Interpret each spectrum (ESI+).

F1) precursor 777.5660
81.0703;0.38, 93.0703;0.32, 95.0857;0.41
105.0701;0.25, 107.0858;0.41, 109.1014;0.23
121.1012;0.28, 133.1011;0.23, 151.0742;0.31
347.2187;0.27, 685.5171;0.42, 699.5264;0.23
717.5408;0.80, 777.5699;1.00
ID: Fragments with one fitting formula: 109.1014 C8H13+, 107.0858 C8H11+, 105.0701 C8H9+, 95.0857 C7H11+, 93.0703 C7H9+, 81.0703 C6H9+. It comes off at 516 s.

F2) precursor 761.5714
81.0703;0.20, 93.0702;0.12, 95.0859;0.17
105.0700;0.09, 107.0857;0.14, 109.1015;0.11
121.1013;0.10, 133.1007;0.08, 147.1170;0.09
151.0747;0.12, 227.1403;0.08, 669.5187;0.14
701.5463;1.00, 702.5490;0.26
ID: Fragments with one fitting formula: 147.1170 C11H15+, 109.1015 C8H13+, 107.0857 C8H11+, 105.0700 C8H9+, 95.0859 C7H11+, 93.0702 C7H9+, 81.0703 C6H9+. It comes off at 521 s.

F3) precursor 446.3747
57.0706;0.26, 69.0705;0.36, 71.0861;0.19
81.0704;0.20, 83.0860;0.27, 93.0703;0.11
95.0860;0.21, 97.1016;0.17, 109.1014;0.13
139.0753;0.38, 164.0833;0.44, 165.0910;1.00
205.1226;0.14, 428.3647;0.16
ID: Fragments with one fitting formula: 109.1014 C8H13+, 97.1016 C7H13+, 95.0860 C7H11+, 93.0703 C7H9+, 83.0860 C6H11+, 81.0704 C6H9+, 71.0861 C5H11+, 69.0705 C5H9+, 57.0706 C4H9+. It comes off at 521 s.

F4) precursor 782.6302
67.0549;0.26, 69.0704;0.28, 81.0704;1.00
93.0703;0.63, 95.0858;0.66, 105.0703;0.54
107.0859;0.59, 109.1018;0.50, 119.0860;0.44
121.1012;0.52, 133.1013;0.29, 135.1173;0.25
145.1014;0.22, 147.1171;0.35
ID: Fragments with one fitting formula: 147.1171 C11H15+, 145.1014 C11H13+, 119.0860 C9H11+, 109.1018 C8H13+, 107.0859 C8H11+, 105.0703 C8H9+, 95.0858 C7H11+, 93.0703 C7H9+, 81.0704 C6H9+, 69.0704 C5H9+, 67.0549 C5H7+. It comes off at 535 s.

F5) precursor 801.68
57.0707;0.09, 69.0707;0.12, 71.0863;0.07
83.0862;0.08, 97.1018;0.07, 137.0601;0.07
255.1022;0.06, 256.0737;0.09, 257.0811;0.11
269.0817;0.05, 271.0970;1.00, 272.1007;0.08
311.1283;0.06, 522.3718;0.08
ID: Fragments with one fitting formula: 137.0601 C8H9O2+, 97.1018 C7H13+, 83.0862 C6H11+, 71.0863 C5H11+. It comes off at 546 s.

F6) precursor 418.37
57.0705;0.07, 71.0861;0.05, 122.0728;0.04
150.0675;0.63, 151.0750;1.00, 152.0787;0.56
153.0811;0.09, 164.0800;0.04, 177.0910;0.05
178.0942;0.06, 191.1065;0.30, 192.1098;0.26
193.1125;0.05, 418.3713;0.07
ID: Fragments with one fitting formula: 71.0861 C5H11+, 57.0705 C4H9+. It comes off at 559 s.

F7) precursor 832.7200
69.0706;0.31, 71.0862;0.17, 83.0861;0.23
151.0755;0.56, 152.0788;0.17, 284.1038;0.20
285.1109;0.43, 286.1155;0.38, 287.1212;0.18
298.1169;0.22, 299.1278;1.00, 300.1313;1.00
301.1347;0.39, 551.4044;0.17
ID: Fragments with one fitting formula: 83.0861 C6H11+, 71.0862 C5H11+, 69.0706 C5H9+. It comes off at 560 s.

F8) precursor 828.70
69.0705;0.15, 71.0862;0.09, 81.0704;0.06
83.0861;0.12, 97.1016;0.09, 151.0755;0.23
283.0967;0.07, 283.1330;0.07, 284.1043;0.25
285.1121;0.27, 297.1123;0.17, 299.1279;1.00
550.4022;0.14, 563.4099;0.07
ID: Fragments with one fitting formula: 97.1016 C7H13+, 83.0861 C6H11+, 81.0704 C6H9+, 71.0862 C5H11+, 69.0705 C5H9+. It comes off at 560 s.

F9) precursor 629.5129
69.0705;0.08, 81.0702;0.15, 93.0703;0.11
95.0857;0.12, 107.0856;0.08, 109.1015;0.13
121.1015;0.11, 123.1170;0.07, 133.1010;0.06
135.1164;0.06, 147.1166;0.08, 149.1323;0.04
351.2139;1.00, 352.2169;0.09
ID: Fragments with one fitting formula: 147.1166 C11H15+, 123.1170 C9H15+, 109.1015 C8H13+, 107.0856 C8H11+, 95.0857 C7H11+, 93.0703 C7H9+, 81.0702 C6H9+, 69.0705 C5H9+. It comes off at 569 s.

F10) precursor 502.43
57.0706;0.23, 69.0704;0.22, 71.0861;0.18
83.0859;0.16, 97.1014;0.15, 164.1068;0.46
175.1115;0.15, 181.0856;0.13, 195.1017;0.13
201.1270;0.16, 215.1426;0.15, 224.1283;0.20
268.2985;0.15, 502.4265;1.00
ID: Fragments with one fitting formula: 97.1014 C7H13+, 83.0859 C6H11+, 71.0861 C5H11+, 69.0704 C5H9+, 57.0706 C4H9+. It comes off at 575 s.

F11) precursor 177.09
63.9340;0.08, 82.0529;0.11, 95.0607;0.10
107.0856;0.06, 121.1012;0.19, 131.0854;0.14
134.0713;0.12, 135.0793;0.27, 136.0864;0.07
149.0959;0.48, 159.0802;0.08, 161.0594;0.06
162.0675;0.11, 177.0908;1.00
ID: Fragments with one fitting formula: 134.0713 C7H8N3+, 131.0854 C10H11+, 107.0856 C8H11+. It comes off at 576 s.

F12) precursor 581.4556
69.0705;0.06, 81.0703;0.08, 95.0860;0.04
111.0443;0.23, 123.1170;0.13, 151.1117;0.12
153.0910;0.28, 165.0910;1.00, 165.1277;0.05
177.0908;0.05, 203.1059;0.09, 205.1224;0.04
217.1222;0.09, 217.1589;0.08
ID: Fragments with one fitting formula: 165.1277 C11H17O+, 151.1117 C10H15O+, 123.1170 C9H15+, 111.0443 C6H7O2+, 81.0703 C6H9+, 69.0705 C5H9+. It comes off at 579 s.

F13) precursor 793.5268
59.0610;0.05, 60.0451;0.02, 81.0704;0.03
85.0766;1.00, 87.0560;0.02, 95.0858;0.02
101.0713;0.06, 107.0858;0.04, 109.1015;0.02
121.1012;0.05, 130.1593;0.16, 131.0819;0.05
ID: Fragments with one fitting formula: 131.0819 C5H11N2O2+, 130.1593 C8H20N+, 101.0713 C4H9N2O+, 85.0766 C4H9N2+. It comes off at 598 s.

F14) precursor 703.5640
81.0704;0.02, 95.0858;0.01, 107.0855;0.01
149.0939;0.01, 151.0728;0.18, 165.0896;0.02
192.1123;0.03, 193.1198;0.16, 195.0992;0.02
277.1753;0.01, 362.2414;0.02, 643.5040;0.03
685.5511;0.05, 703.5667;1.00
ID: Fragments with one fitting formula: 107.0855 C8H11+, 95.0858 C7H11+, 81.0704 C6H9+. It comes off at 599 s.

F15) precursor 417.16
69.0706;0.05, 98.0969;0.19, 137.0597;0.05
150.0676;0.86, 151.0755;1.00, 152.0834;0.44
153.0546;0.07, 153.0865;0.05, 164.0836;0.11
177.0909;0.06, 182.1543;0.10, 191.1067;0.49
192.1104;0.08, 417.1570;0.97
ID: Fragments with one fitting formula: 153.0546 C8H9O3+, 98.0969 C6H12N+. It comes off at 600 s.

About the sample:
Sample origin: Euphorbiaceae
Mass spectrometer: Q-Exactive Plus
Preparation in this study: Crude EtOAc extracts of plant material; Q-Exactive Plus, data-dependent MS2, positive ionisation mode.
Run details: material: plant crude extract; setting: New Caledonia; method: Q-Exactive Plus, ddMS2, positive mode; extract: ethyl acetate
Dataset: New Caledonian Euphorbiaceae part1
